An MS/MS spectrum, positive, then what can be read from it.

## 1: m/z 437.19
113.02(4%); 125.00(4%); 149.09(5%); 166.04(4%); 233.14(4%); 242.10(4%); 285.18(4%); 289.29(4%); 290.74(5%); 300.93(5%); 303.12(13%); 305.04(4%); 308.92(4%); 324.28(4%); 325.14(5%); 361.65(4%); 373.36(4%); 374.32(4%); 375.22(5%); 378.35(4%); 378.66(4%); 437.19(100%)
Ion formula probably C24H30NaO6+. Eluted at 317 s.

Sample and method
Species named by the depositors: Bryozoan and Tunicates
Acquired on: maXis
Study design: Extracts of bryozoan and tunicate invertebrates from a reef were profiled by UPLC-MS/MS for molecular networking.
Preparation in this study: Invertebrate extracts analysed by UPLC-MS/MS on a maXis instrument.
Material: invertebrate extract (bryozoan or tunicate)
Method: UPLC-MS/MS, maXis
Data set: Moorea Reef Invertebrate Interactions UPLC MS/MS
Repository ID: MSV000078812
